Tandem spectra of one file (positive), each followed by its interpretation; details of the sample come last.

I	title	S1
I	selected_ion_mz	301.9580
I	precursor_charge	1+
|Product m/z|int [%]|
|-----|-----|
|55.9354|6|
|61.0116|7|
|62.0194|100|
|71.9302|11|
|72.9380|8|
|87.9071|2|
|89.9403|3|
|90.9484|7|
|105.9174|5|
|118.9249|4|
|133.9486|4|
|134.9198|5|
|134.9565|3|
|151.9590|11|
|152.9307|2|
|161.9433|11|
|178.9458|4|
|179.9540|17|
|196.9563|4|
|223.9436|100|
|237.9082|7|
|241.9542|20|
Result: Likely inorganic or metal-containing ion. Estimated probability 0.80. It comes off at 1.9 min.

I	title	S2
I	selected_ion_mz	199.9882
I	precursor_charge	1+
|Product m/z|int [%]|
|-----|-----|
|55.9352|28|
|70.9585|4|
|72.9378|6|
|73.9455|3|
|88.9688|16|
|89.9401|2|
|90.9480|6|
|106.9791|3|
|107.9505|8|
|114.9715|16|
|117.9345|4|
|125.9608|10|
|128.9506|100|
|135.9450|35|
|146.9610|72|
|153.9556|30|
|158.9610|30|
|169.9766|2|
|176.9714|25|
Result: Likely inorganic or metal-containing ion. Estimated probability 0.80. It comes off at 1.9 min.

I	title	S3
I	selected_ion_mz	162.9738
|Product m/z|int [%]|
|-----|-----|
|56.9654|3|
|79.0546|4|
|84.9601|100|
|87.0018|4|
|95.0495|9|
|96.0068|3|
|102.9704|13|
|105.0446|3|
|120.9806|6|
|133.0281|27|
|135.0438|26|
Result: Probably not a sample metabolite as such: calcium adduct ion, CaC3H7O3S+. Estimated probability 0.60. It comes off at 1.9 min.

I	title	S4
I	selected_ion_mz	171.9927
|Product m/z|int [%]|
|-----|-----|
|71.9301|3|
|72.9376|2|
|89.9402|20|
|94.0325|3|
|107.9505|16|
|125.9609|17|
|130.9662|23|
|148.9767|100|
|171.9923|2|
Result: Likely inorganic or metal-containing ion. Estimated probability 0.80. It comes off at 1.9 min.

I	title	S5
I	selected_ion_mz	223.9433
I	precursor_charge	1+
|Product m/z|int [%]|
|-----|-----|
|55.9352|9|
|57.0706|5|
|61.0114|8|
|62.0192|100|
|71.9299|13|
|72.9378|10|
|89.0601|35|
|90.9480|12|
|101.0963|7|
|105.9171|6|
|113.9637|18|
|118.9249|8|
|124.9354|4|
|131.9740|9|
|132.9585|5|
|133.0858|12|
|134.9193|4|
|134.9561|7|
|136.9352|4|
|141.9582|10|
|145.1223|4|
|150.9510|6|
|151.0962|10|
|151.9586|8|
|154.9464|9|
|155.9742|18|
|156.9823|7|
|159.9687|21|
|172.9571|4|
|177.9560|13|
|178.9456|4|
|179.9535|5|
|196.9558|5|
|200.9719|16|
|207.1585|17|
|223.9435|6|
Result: Likely inorganic or metal-containing ion. Estimated probability 0.80. It comes off at 1.9 min.

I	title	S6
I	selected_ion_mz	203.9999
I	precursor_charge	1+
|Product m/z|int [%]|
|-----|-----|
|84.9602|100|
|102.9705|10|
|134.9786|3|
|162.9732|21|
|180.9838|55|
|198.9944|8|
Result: Likely inorganic or metal-containing ion. Estimated probability 0.80. It comes off at 1.9 min.

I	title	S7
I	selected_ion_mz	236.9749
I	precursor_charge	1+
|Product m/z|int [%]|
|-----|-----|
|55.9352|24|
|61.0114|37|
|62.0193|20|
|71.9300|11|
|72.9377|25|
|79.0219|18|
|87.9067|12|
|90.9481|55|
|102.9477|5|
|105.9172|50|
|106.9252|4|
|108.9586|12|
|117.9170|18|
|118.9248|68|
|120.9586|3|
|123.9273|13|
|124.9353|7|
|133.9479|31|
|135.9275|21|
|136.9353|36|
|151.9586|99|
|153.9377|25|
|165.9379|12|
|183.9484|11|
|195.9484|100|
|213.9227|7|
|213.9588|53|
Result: Likely inorganic or metal-containing ion. Estimated probability 0.80. It comes off at 1.9 min.

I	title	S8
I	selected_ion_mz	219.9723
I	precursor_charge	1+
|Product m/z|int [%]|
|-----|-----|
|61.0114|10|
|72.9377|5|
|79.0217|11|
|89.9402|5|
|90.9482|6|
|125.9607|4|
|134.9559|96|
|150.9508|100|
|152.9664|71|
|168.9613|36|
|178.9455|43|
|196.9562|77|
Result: Likely inorganic or metal-containing ion. Estimated probability 0.80. It comes off at 1.9 min.

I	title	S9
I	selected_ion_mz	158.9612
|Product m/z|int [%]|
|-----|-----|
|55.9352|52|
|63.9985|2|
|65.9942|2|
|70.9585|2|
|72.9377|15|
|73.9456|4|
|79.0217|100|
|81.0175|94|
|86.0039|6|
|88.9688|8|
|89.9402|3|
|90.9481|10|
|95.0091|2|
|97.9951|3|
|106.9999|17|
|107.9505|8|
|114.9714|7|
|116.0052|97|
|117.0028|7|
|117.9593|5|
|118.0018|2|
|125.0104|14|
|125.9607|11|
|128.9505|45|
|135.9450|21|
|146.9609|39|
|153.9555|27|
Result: Likely inorganic or metal-containing ion. Estimated probability 0.80. It comes off at 1.9 min.

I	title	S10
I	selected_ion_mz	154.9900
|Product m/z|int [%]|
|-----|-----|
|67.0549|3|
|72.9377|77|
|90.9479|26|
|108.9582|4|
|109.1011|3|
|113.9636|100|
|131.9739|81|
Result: Likely inorganic or metal-containing ion. Estimated probability 0.80. It comes off at 1.9 min.

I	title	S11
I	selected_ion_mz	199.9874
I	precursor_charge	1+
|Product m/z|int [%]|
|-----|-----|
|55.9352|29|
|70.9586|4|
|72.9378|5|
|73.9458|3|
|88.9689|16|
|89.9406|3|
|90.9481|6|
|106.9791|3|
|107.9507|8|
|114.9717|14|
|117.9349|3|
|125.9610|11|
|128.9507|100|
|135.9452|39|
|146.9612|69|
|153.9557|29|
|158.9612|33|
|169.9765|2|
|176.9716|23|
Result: Likely inorganic or metal-containing ion. Estimated probability 0.80. It comes off at 1.9 min.

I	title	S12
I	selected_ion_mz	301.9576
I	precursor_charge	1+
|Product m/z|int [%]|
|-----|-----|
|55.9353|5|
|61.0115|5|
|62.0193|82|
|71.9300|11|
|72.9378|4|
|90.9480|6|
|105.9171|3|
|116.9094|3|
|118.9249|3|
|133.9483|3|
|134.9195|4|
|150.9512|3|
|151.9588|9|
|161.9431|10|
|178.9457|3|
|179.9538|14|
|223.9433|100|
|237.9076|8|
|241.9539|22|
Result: Likely inorganic or metal-containing ion. Estimated probability 0.80. It comes off at 1.9 min.

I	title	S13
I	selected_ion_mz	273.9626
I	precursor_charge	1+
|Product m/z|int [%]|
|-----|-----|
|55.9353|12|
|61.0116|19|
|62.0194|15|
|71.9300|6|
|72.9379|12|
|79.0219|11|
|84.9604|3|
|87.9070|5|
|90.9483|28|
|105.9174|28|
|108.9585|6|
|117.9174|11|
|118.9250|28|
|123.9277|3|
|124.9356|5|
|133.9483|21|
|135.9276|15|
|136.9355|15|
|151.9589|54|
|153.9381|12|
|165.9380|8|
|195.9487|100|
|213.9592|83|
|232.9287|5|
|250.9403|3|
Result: Likely inorganic or metal-containing ion. Estimated probability 0.80. It comes off at 1.9 min.

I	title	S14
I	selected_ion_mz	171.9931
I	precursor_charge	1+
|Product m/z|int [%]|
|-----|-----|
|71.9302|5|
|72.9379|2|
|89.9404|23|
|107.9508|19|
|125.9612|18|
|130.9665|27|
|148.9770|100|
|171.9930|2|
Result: Likely inorganic or metal-containing ion. Estimated probability 0.80. It comes off at 1.9 min.

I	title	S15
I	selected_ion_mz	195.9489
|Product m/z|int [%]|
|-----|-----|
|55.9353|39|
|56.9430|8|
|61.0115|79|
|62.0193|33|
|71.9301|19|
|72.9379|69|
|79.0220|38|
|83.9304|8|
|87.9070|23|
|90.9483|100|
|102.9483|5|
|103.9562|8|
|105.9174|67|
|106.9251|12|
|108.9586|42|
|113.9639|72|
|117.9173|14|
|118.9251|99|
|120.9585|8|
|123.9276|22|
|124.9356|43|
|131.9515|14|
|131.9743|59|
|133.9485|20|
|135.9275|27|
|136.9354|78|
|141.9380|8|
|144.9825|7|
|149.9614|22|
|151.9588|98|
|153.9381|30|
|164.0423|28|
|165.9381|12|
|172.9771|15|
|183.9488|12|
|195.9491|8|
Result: Likely inorganic or metal-containing ion. Estimated probability 0.80. It comes off at 1.9 min.

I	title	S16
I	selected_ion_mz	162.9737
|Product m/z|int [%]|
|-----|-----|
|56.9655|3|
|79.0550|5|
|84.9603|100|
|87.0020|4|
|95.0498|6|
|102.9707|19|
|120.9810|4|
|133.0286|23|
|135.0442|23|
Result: Probably not a sample metabolite as such: calcium adduct ion, CaC3H7O3S+. Estimated probability 0.60. It comes off at 1.9 min.

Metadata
Organism or sample type: Trichosanthes ovigera
Mass spectrometer: Q Exactive
Preparation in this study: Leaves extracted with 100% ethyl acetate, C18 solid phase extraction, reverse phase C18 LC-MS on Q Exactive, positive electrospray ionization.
Extract: ethyl acetate (100%)
Material: leaves
Method: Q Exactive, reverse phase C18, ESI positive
Dataset: sdiv ecometabolomics toydataset
Tags: ecometabolomics
